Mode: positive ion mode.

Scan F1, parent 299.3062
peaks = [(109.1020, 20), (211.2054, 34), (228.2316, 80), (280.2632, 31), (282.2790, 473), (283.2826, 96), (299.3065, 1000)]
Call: Tentatively N-(2-aminoethyl)hexadecanamide, CCCCCCCCCCCCCCCC(=O)NCCN or a related isomer (C18H38N2O, [M+H]+). (p = 0.57). It comes off at 5.7 min.
Candidates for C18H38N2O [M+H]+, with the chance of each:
  57% N-(2-aminoethyl)hexadecanamide, CCCCCCCCCCCCCCCC(=O)NCCN
  43% something else
Fragment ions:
  109.1020 C8H13+
  211.2054 C14H27O+ loss of C4H12N2
  228.2316 C14H30NO+ loss of C4H9N
  282.2790 C18H36NO+ loss of NH3
  299.3065 precursor

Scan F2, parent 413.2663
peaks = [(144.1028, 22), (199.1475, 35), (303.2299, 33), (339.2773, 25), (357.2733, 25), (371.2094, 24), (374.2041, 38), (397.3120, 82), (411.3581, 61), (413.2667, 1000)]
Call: Ion formula probably C24H38NaO4+. This scan alone may not settle the call. It comes off at 5.6 min.

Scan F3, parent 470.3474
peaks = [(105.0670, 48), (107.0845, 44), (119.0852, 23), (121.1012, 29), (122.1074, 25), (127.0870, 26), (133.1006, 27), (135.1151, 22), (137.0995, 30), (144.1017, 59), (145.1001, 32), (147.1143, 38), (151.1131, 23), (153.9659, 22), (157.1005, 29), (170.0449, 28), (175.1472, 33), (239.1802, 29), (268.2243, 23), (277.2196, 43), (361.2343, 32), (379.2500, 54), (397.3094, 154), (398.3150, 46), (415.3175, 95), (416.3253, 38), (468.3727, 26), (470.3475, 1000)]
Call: Ion formula probably C26H48NO6+. It comes off at 6.1 min.

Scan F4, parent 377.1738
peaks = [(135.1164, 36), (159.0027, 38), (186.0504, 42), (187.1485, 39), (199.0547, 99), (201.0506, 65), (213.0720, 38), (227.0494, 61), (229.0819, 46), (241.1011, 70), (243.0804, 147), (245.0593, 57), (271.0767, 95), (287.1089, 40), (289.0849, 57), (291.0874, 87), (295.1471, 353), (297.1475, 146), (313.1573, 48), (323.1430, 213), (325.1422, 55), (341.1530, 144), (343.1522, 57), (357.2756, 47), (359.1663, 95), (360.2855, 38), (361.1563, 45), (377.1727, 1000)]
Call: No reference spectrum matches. No formula scored well. Neutral losses: 2 H2O to 341.1530, 3 H2O to 323.1430, CH2O2 + H2O to 313.1573. Low-mass fragments fit 135.1164 C10H15+. It comes off at 5.7 min.

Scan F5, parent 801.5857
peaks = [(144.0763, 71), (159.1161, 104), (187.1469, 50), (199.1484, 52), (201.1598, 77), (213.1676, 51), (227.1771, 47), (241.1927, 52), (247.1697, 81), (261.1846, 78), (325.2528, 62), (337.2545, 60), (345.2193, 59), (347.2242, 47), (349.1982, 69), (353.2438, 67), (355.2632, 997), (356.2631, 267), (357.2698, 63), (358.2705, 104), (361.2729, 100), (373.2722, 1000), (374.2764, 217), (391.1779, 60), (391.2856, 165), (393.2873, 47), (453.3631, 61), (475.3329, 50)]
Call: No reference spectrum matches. No formula scored well. Low-mass fragments fit 159.1161 C12H15+, 144.0763 C5H10N3O2+. It comes off at 5.3 min.

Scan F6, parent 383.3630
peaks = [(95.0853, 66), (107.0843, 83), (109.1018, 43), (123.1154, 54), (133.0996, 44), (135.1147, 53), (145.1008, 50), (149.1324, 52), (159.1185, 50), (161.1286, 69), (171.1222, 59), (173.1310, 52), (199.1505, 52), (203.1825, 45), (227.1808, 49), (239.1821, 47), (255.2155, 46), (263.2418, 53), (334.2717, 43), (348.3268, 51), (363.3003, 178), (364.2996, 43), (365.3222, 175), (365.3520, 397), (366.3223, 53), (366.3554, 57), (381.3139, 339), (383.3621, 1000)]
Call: Ion formula probably C23H47N2O2+. This scan alone may not settle the call. It comes off at 5.3 min.

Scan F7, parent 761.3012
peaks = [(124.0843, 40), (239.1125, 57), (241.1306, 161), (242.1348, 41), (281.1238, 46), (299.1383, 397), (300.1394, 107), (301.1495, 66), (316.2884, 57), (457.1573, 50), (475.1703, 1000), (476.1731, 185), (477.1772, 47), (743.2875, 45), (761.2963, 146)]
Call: Tentatively C=CC1=C(C)C(=Cc2[nH]c(Cc3[nH]c(C=C4NC(=O)C(C)=C4C=C)c(C)c3CCC(=O)O)c(CCC(=O)OC3C(O)OC(C(=O)O)C(O)C3O)c2C)NC1=O or a related isomer (C39H44N4O12, [M+H]+). Likely class: Tetrapyrroles and derivatives. (p = 0.52). It comes off at 5.5 min.
Candidates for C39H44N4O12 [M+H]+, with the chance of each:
  22% Bilirubin glucuronide, C=CC1=C(C)C(=Cc2[nH]c(Cc3[nH]c(C=C4NC(=O)C(C)=C4C=C)c(C)c3CCC(=O)O)c(CCC(=O)OC3OC(C(=O)O)C(O)C(O)C3O)c2C)NC1=O
  13% mono(glucosyluronic acid)bilirubin, C=CC1=C(C)C(=Cc2[nH]c(Cc3[nH]c(C=C4NC(=O)C(C)=C4C=C)c(C)c3CCC(=O)OC3OC(C(=O)O)C(O)C(O)C3O)c(CCC(=O)O)c2C)NC1=O
  12% C=CC1=C(C)C(=Cc2[nH]c(Cc3[nH]c(C=C4NC(=O)C(C)=C4C=C)c(C)c3CCC(=O)O)c(CCC(=O)OC3C(O)OC(C(=O)O)C(O)C3O)c2C)NC1=O
  4% C=CC1=C(C)C(=Cc2[nH]c(Cc3[nH]c(C=C4NC(=O)C(C)=C4C=C)c(C)c3CCC(=O)OC3C(O)C(O)OC(C(=O)O)C3O)c(CCC(=O)O)c2C)NC1=O
  3% C=CC1=C(C)C(=Cc2[nH]c(Cc3[nH]c(C=C4NC(=O)C(C)=C4C=C)c(C)c3CCC(=O)O)c(CCC(=O)OC3C(O)C(O)OC(C(=O)O)C3O)c2C)NC1=O
  46% something else
Fragment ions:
  299.1383 C17H19N2O3+
  457.1573 C18H25N4O10+
  475.1703 C23H27N2O9+
  743.2875 C39H43N4O11+ loss of H2O
  761.2963 precursor

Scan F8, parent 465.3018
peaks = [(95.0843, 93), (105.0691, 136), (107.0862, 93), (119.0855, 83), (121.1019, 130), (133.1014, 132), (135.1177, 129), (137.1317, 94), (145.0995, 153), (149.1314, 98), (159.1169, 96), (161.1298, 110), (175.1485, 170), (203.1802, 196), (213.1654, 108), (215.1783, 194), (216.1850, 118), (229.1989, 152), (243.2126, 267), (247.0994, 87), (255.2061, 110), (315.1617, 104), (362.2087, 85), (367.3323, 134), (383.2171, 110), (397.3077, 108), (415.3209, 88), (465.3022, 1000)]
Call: Ion formula probably C27H45O4S+. This scan alone may not settle the call. (p = 0.87). It comes off at 6.1 min.
Fragment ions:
  105.0691 C8H9+
  107.0862 C8H11+
  119.0855 C9H11+
  121.1019 C9H13+
  133.1014 C10H13+
  135.1177 C10H15+
  137.1317 C10H17+
  149.1314 C11H17+
  159.1169 C12H15+
  175.1485 C13H19+
  203.1802 C15H23+
  215.1783 C16H23+
  229.1989 C14H29S+
  243.2126 C15H31S+
  247.0994 C11H19O4S+
  315.1617 C16H27O4S+
  397.3077 C27H41O2+ loss of H4O2S
  415.3209 C27H43O3+ loss of H2OS
  465.3022 precursor

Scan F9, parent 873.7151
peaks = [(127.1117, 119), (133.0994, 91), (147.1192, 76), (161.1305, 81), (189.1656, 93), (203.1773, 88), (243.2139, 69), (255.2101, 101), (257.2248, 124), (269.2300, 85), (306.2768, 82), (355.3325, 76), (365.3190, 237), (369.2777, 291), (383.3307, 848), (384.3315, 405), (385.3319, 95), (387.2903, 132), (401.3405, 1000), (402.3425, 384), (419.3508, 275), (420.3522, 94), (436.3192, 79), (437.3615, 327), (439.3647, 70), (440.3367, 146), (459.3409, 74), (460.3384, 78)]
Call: Ion formula probably C54H97O8+. Likely class: Steroids and steroid derivatives. (p = 0.77). It comes off at 6.0 min.
Candidates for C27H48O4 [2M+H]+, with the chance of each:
  16% CC(CCC(O)C(C)(C)O)C1CCC2C3C(O)CC4CC(O)CCC4(C)C3CCC12C
  9% CC(CO)CCCC(C)(O)C1CCC2C3CC(O)C4CC(O)CCC4(C)C3CCC21C
  8% CC(CCC(O)C(C)(C)O)C1CCC2C3CC(O)C4CC(O)CCC4(C)C3CCC12C (in silico)
  67% something else
Fragment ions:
  127.1117 C8H15O+
  255.2101 C19H27+
  257.2248 C19H29+
  365.3190 C27H41+
  369.2777 C25H37O2+
  383.3307 C27H43O+
  387.2903 C25H39O3+
  401.3405 C27H45O2+
  419.3508 C27H47O3+
  437.3615 C27H49O4+

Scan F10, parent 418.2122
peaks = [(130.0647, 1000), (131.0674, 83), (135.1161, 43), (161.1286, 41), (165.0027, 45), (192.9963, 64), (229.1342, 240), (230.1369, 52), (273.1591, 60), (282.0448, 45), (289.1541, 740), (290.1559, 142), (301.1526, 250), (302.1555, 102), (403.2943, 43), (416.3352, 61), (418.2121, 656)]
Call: C25H28N3O3+; most likely C25H27N3O3 as [M+H]+. No structure assigned. (p = 0.86). It comes off at 5.4 min.
Fragment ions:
  130.0647 C9H8N+
  135.1161 C10H15+
  161.1286 C7H17N2O2+
  229.1342 C14H17N2O+
  273.1591 C16H21N2O2+
  289.1541 C16H21N2O3+
  418.2121 precursor

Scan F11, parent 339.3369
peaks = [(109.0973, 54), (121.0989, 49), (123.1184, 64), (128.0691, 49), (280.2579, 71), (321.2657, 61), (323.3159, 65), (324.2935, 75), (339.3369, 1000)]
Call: Ion formula probably C21H43N2O+. It comes off at 6.1 min.

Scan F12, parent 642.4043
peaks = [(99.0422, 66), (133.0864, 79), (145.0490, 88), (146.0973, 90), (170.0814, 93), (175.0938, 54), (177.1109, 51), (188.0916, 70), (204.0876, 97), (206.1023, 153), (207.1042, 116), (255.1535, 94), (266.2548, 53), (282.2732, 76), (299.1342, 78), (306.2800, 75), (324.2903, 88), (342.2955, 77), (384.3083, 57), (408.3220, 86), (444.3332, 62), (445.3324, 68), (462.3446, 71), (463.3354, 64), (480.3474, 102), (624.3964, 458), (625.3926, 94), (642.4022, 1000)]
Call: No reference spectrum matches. No formula scored well. Low-mass fragments fit 170.0814 C8H12NO3+, 133.0864 C6H13O3+. Commonly read as 133.0864 (polyethylene glycol unit), though other structures fit. It comes off at 5.4 min.

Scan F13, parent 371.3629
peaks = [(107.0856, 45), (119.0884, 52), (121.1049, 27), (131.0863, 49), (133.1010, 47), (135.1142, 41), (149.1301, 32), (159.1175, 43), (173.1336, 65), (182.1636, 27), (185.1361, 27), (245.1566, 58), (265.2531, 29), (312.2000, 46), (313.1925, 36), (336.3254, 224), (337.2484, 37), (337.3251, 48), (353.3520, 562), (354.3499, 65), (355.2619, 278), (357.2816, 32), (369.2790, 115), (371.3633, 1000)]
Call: Ion formula probably C22H47N2O2+. (p = 0.76). It comes off at 5.5 min.
Fragment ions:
  107.0856 C8H11+
  131.0863 C10H11+
  133.1010 C10H13+
  159.1175 C12H15+
  336.3254 C22H42NO+ loss of H2O + NH3
  353.3520 C22H45N2O+ loss of H2O
  371.3633 precursor

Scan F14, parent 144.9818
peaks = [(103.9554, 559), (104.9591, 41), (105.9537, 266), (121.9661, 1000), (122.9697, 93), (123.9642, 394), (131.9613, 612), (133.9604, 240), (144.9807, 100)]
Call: Reads as inorganic or metal-containing ion. (p = 0.80). It comes off at 5.7 min.

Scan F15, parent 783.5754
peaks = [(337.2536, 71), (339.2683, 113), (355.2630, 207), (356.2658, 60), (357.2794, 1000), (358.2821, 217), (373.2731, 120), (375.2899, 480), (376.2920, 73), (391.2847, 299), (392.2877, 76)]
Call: Tentatively CC(CCC(=O)O)C1CCC2C3C(O)CC4CC(OC(=O)CCC(C)C5CCC6C7C(O)CC8CC(O)CCC8(C)C7CC(O)C56C)CCC4(C)C3CCC12C or a related isomer (C48H78O8, [M+H]+). (p = 0.51). It comes off at 5.6 min.
Candidates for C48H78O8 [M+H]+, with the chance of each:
  28% CC(CCC(=O)O)C1CCC2C3C(O)CC4CC(OC(=O)CCC(C)C5CCC6C7C(O)CC8CC(O)CCC8(C)C7CC(O)C56C)CCC4(C)C3CCC12C
  10% CC(CCC(=O)OC1CCC2(C)C(C1)CC(O)C1C2CC(O)C2(C)C(C(C)CCC(=O)O)CCC12)C1CCC2C3CCC4CC(O)CCC4(C)C3CC(O)C12C
  7% CC(CCC(=O)OC1CCC2(C)C(C1)CC(O)C1C2CC(O)C2(C)C(C(C)CCC(=O)O)CCC12)C1CCC2C3C(O)CC4CC(O)CCC4(C)C3CCC12C
  55% something else
Fragment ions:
  337.2536 C24H33O+
  339.2683 C24H35O+
  355.2630 C24H35O2+
  357.2794 C24H37O2+
  373.2731 C24H37O3+
  375.2899 C24H39O3+
  391.2847 C24H39O4+

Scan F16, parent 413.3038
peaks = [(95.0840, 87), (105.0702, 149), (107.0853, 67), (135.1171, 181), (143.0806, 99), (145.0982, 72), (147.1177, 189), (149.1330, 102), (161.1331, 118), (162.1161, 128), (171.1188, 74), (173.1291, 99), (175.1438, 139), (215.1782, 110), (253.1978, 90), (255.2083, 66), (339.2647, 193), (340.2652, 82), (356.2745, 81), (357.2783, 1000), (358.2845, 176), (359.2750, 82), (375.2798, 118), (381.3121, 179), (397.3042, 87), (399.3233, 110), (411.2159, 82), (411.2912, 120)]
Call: Ion formula probably C25H42NaO3+. (p = 0.60). It comes off at 5.3 min.
Candidates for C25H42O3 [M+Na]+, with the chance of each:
  44% CC(=O)CCC(C)C1CCC2C3C(O)CC4CC(O)CCC4(C)C3CCC12C
  56% something else
Fragment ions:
  105.0702 C8H9+
  107.0853 C8H11+
  135.1171 C10H15+
  147.1177 C11H15+
  149.1330 C11H17+
  161.1331 C12H17+
  215.1782 C16H23+
  339.2647 C22H36NaO+ loss of C3H6O2
  357.2783 C24H37O2+ loss of CH5NaO

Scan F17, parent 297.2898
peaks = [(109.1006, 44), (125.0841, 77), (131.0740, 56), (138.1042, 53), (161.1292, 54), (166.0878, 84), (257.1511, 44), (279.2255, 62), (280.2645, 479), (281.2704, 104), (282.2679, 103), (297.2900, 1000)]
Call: C18H37N2O+; most likely C18H36N2O as [M+H]+. No structure assigned. (p = 0.96). It comes off at 5.3 min.
Fragment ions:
  109.1006 C8H13+
  280.2645 C18H34NO+ loss of NH3
  297.2900 precursor

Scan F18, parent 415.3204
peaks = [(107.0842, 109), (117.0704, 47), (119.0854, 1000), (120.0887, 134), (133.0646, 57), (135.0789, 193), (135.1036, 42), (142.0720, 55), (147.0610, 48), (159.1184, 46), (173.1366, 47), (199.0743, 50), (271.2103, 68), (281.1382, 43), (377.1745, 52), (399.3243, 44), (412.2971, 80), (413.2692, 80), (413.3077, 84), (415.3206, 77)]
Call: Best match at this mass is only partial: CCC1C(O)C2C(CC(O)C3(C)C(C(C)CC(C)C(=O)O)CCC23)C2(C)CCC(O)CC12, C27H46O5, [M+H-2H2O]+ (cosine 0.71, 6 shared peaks). No formula scored well. Low-mass fragments fit 119.0854 C9H11+. It comes off at 5.8 min.

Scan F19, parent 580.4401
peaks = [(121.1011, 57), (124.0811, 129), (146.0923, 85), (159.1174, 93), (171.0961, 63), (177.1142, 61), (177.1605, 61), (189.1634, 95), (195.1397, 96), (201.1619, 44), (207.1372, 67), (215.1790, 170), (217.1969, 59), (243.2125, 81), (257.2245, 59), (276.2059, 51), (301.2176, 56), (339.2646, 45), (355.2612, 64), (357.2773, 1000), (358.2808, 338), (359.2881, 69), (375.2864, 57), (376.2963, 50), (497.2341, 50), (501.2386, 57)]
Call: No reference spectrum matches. No formula scored well. Low-mass fragments fit 159.1174 C12H15+, 121.1011 C9H13+. It comes off at 5.3 min.

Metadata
Species: Homo sapiens
MS platform: maXis
Study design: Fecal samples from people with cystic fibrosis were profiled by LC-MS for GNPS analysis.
Clinical group: cystic fibrosis
Material: feces
Data set: CF Fecal study
Accession: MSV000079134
